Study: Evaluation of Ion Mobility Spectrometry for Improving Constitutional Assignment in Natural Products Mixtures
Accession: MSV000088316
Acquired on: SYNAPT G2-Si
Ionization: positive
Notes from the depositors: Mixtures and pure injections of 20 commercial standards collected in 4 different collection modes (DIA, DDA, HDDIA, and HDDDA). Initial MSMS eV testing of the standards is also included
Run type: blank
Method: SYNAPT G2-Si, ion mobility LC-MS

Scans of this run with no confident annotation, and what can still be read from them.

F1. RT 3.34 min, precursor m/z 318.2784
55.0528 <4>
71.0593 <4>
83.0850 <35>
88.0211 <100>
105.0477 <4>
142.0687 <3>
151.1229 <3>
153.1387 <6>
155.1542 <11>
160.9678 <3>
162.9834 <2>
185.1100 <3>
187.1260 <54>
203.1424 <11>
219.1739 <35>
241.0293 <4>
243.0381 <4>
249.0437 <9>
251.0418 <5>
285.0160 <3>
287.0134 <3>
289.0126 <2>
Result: Ion formula probably C21H36NO+. Much of the strong signal is not assigned to this ion.

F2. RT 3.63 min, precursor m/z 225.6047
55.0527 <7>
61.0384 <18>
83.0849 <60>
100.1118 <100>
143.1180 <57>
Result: Formula: undetermined. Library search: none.

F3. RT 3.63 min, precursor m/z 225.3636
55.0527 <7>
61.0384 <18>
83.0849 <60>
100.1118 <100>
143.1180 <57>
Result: Formula: undetermined. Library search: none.

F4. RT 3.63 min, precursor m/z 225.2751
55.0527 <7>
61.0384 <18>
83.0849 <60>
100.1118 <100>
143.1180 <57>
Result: Formula: undetermined. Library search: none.

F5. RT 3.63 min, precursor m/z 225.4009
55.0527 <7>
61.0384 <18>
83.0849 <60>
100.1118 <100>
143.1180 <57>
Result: Formula: undetermined. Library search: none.

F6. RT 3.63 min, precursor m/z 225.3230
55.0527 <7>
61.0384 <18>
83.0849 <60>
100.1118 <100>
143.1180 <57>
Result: Formula: undetermined. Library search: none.

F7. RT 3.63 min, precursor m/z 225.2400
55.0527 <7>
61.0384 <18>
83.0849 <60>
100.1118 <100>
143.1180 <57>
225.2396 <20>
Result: Formula: undetermined. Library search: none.

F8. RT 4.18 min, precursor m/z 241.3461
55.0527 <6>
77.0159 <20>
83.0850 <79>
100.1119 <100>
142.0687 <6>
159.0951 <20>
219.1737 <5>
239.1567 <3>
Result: Formula: undetermined. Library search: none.

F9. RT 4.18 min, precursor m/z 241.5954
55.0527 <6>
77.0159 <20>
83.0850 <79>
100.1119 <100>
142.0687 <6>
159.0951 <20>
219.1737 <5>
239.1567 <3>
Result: Formula: undetermined. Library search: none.

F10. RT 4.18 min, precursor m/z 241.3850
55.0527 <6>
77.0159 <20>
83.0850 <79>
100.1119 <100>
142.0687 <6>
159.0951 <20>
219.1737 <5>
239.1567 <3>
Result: Formula: undetermined. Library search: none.

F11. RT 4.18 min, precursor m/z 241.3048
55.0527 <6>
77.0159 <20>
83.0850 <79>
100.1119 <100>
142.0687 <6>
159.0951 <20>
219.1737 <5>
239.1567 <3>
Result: Formula: undetermined. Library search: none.

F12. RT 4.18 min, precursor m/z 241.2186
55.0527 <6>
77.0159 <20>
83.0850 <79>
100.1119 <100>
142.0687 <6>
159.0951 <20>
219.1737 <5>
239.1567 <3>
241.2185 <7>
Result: Formula: undetermined. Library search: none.

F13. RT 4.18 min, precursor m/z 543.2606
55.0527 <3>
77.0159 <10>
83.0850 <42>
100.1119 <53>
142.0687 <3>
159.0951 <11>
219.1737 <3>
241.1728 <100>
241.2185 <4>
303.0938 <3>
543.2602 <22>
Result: Small ions: 100.1119 C6H14N+, 83.0850 C6H11+. Formula: undetermined. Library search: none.

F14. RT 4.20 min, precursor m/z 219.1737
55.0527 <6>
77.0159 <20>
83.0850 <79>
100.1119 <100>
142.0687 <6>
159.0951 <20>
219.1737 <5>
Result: Small ions: 83.0850 C6H11+. Formula: undetermined. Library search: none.

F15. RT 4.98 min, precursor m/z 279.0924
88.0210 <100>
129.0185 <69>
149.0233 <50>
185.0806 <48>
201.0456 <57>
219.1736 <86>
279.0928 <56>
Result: Ion formula probably C18H16OP+. Much of the strong signal is not assigned to this ion.
